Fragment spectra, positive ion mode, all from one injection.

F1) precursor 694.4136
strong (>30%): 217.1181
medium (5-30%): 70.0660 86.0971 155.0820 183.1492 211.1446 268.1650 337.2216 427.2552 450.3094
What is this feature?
Ion formula probably C33H56N7O9+. Retention 582 s.
Assigned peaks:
  m/z 70.0660 C4H8N+
  m/z 86.0971 C5H12N+
  m/z 155.0820 C7H11N2O2+
  m/z 183.1492 C10H19N2O+
  m/z 211.1446 C11H19N2O2+
  m/z 337.2216 C12H29N6O5+

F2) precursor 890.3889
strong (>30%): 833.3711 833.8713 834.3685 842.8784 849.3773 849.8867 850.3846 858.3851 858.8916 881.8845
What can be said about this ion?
No annotation. Retention 584 s.

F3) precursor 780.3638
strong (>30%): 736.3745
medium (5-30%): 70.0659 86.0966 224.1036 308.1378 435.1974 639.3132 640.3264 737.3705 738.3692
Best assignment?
By mass alone: 86.0966 C5H12N+, 70.0659 C4H8N+. Retention 584 s.

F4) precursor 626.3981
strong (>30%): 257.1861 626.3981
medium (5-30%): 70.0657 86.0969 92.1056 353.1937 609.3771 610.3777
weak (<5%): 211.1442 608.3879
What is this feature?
The ion is C28H52N9O7+. Likely class: Polypeptides. A better scan would help confirm this. Retention 585 s.
Assigned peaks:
  m/z 70.0657 C4H8N+
  m/z 86.0969 C5H12N+
  m/z 211.1442 C11H19N2O2+
  m/z 257.1861 C13H25N2O3+
  m/z 353.1937 C15H25N6O4+
  m/z 608.3879 C28H50N9O6+ (H2O lost)
  m/z 626.3981 C28H52N9O7+ (precursor)

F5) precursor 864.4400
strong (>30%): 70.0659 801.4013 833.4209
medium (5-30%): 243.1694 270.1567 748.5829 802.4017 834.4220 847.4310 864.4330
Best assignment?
By mass alone: 70.0659 C4H8N+. Commonly read as 70.0659 (proline immonium), though other structures fit. Retention 587 s.

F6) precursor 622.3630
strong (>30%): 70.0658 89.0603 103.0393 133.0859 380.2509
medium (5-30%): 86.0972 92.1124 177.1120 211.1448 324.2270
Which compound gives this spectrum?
By mass alone: 103.0393 C4H7O3+, 89.0603 C4H9O2+, 86.0972 C5H12N+, 70.0658 C4H8N+. Commonly read as 89.0603 (polyethylene glycol unit), 86.0972 (leucine or isoleucine immonium), 70.0658 (proline immonium), though other structures fit. Retention 593 s.

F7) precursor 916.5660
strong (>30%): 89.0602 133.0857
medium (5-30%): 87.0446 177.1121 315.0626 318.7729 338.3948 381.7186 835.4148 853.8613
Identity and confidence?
[M+NH4]+ of C40H82O21, probably OCCOCCOCCOCCOCCOCCOCCOCCOCCOCCOCCOCCOCCOCCOCCOCCOCCOCCOCCOCCO. Likely class: Organooxygen compounds. Retention 617 s.
Chance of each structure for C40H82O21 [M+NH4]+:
  OCCOCCOCCOCCOCCOCCOCCOCCOCCOCCOCCOCCOCCOCCOCCOCCOCCOCCOCCOCCO, p=75%
  other, p=25%
Assigned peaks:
  m/z 87.0446 C4H7O2+
  m/z 89.0602 C4H9O2+ (*CCOCCO)
  m/z 133.0857 C6H13O3+ (*CCOCCOCCO)
  m/z 177.1121 C8H17O4+ (*CCOCCOCCOCCO)

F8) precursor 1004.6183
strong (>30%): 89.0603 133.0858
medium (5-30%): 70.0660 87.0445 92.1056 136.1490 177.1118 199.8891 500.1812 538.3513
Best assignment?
[M+NH4]+ of C44H90O23, probably OCCOCCOCCOCCOCCOCCOCCOCCOCCOCCOCCOCCOCCOCCOCCOCCOCCOCCOCCOCCOCCOCCO. Likely class: Organooxygen compounds. Retention 625 s.
Chance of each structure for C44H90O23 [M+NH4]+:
  OCCOCCOCCOCCOCCOCCOCCOCCOCCOCCOCCOCCOCCOCCOCCOCCOCCOCCOCCOCCOCCOCCO, p=72%
  other, p=28%
Assigned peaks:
  m/z 87.0445 C4H7O2+
  m/z 89.0603 C4H9O2+ (*CCOCCO)
  m/z 133.0858 C6H13O3+ (*CCOCCOCCO)

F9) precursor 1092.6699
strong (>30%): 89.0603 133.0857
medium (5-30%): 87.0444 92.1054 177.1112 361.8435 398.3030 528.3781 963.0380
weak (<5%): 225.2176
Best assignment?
[M+NH4]+ of C48H98O25; best candidate, uncertain: OCCOCCOCCOCCOCCOCCOCCOCCOCCOCCOCCOCCOCCOCCOCCOCCOCCOCCOCCOCCOCCOCCOCCOCCO. Retention 629 s.
Chance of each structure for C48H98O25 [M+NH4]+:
  OCCOCCOCCOCCOCCOCCOCCOCCOCCOCCOCCOCCOCCOCCOCCOCCOCCOCCOCCOCCOCCOCCOCCOCCO, p=69%
  other, p=31%
Assigned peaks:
  m/z 87.0444 C4H7O2+
  m/z 89.0603 C4H9O2+
  m/z 133.0857 C6H13O3+

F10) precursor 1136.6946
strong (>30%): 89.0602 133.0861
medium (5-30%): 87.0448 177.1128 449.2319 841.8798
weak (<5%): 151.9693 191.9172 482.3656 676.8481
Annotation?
[M+NH4]+ of C50H102O26; best candidate, uncertain: OCCOCCOCCOCCOCCOCCOCCOCCOCCOCCOCCOCCOCCOCCOCCOCCOCCOCCOCCOCCOCCOCCOCCOCCOCCO. Retention 631 s.
Chance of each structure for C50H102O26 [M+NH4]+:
  OCCOCCOCCOCCOCCOCCOCCOCCOCCOCCOCCOCCOCCOCCOCCOCCOCCOCCOCCOCCOCCOCCOCCOCCOCCO, p=65%
  other, p=35%
Assigned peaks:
  m/z 87.0448 C4H7O2+
  m/z 89.0602 C4H9O2+
  m/z 133.0861 C6H13O3+
  m/z 177.1128 C8H17O4+
  m/z 482.3656 C31H48NO3+

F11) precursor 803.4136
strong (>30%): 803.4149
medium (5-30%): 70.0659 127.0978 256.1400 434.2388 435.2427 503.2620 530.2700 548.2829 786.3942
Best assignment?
By mass alone: 127.0978 C5H11N4+, 70.0659 C4H8N+. Commonly read as 70.0659 (proline immonium), though other structures fit. Retention 632 s.

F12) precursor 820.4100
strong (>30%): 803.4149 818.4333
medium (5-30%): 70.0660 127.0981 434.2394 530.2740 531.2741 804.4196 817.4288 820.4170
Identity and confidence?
By mass alone: 127.0981 C5H11N4+, 70.0660 C4H8N+. Retention 633 s.

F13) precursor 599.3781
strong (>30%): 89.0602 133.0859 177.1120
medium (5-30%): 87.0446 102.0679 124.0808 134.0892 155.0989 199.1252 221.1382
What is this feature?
By mass alone: 89.0602 C4H9O2+, 87.0446 C4H7O2+. Commonly read as 89.0602 (polyethylene glycol unit), though other structures fit. Retention 633 s.

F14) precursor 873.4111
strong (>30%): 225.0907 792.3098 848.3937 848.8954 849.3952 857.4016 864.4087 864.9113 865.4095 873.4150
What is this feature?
No confident match or formula. Retention 637 s.

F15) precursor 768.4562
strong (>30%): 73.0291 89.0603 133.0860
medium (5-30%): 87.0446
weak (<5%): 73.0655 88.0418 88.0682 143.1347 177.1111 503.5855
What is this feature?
C33H70NO18+; most likely C33H66O18 as [M+NH4]+. No structure assigned. Retention 641 s.
Chance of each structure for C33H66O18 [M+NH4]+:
  O=C(O)CCOCCOCCOCCOCCOCCOCCOCCOCCOCCOCCOCCOCCOCCOCCOCCO, p=20%
  COC(=O)COCCOCCOCCOCCOCCOCCOCCOCCOCCOCCOCCOCCOCCOCCOCCO, p=11%
  O=COCCOCCOCCOCCOCCOCCOCCOCCOCCOCCOCCOCCOCCOCCOCCOCCO (in silico), p=9%
  other, p=60%
Assigned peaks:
  m/z 73.0291 C3H5O2+
  m/z 87.0446 C4H7O2+
  m/z 89.0603 C4H9O2+
  m/z 133.0860 C6H13O3+

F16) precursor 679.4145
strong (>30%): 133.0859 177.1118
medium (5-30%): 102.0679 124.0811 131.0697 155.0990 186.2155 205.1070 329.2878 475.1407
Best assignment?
[M+H]+ of C30H62O16; best candidate, uncertain: HO-PEG15-OH, OCCOCCOCCOCCOCCOCCOCCOCCOCCOCCOCCOCCOCCOCCOCCO. Retention 668 s.
Chance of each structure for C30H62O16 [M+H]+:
  HO-PEG15-OH, OCCOCCOCCOCCOCCOCCOCCOCCOCCOCCOCCOCCOCCOCCOCCO, p=56%
  other, p=44%
Assigned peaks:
  m/z 133.0859 C6H13O3+
  m/z 205.1070 C9H17O5+

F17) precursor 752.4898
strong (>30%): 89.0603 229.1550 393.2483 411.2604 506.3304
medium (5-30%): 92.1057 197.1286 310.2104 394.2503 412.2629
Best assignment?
By mass alone: 89.0603 C4H9O2+. Commonly read as 89.0603 (polyethylene glycol unit), though other structures fit. Retention 671 s.

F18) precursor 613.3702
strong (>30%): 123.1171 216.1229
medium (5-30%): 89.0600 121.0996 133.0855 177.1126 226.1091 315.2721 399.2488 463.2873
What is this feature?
By mass alone: 123.1171 C9H15+, 89.0600 C4H9O2+. Retention 718 s.

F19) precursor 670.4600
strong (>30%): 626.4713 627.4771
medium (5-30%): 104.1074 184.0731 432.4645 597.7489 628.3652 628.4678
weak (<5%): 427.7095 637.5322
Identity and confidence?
Losses from the precursor: CO2 to 626.4713. By mass alone: 104.1074 C5H14NO+. Retention 751 s.

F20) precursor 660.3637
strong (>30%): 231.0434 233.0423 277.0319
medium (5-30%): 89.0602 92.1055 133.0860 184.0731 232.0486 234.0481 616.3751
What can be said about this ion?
By mass alone: 89.0602 C4H9O2+. Retention 767 s.

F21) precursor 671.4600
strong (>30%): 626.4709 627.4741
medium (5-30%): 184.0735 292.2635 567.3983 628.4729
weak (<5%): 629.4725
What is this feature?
Ranked ion formulas (unconfirmed): C32H68N2O10P+ (72% of fragment height). Losses from the precursor: CO2 to 627.4741. Retention 821 s.

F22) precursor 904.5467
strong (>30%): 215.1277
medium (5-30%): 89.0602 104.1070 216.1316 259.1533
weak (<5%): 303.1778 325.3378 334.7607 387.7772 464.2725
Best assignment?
By mass alone: 104.1070 C5H14NO+, 89.0602 C4H9O2+. Retention 829 s.

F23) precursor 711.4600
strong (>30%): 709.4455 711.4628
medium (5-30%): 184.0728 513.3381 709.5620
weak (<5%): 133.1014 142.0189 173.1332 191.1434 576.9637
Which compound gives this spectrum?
By mass alone: 173.1332 C13H17+, 133.1014 C10H13+. Retention 839 s.

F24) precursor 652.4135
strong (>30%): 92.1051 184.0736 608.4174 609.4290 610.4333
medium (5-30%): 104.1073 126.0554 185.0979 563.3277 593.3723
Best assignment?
By mass alone: 126.0554 C6H8NO2+, 104.1073 C5H14NO+. Retention 844 s.

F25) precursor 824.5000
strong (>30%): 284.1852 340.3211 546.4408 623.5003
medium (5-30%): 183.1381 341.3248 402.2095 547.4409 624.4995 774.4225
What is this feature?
Unassigned. Retention 858 s.

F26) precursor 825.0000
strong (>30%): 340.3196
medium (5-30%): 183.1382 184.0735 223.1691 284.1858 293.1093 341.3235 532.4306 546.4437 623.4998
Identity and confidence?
Unassigned. Retention 858 s.

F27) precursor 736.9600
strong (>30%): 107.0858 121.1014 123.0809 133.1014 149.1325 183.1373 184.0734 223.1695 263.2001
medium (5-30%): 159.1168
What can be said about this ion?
By mass alone: 159.1168 C12H15+, 149.1325 C11H17+, 133.1014 C10H13+, 123.0809 C8H11O+, 121.1014 C9H13+, 107.0858 C8H11+. Retention 864 s.

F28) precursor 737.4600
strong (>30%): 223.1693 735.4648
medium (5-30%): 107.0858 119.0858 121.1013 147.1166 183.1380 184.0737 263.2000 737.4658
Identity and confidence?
By mass alone: 121.1013 C9H13+, 119.0858 C9H11+, 107.0858 C8H11+. Retention 864 s.

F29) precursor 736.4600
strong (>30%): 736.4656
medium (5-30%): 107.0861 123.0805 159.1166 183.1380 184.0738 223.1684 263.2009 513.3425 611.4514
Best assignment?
By mass alone: 107.0861 C8H11+. Retention 867 s.

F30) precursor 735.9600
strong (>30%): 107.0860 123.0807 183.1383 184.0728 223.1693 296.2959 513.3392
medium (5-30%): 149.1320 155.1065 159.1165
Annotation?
By mass alone: 123.0807 C8H11O+, 107.0860 C8H11+. Retention 875 s.

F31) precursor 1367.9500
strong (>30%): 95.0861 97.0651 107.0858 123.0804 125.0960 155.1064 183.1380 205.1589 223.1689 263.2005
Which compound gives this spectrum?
By mass alone: 107.0858 C8H11+, 97.0651 C6H9O+, 95.0861 C7H11+. Retention 877 s.

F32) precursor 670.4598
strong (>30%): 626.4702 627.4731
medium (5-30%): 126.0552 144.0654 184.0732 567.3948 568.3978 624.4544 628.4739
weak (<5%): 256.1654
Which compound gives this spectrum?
By mass alone: 144.0654 C6H10NO3+, 126.0552 C6H8NO2+. Retention 886 s.

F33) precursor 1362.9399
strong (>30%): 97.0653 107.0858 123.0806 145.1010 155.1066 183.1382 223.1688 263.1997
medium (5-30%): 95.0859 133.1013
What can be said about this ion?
Ion formula probably C76H132NO19+. This ion alone may not settle the call. Retention 906 s.
Assigned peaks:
  m/z 95.0859 C7H11+
  m/z 97.0653 C6H9O+
  m/z 107.0858 C8H11+
  m/z 123.0806 C8H11O+
  m/z 133.1013 C10H13+
  m/z 145.1010 C11H13+
  m/z 155.1066 C9H15O2+
  m/z 183.1382 C11H19O2+

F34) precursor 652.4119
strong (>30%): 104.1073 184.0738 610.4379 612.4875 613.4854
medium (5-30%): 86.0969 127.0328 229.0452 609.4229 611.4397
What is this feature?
By mass alone: 104.1073 C5H14NO+, 86.0969 C5H12N+. Commonly read as 104.1073 (choline), though other structures fit. Retention 908 s.

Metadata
Organism: Theonella swinhoei
Mass spectrometer: Q Exactive
Study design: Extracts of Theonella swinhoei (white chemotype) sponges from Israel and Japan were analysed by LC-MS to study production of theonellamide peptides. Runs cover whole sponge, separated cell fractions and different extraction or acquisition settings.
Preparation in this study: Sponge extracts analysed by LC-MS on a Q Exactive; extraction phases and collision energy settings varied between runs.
Material: sponge tissue
Study: Theonella swinhoei (white chemotype)
MassIVE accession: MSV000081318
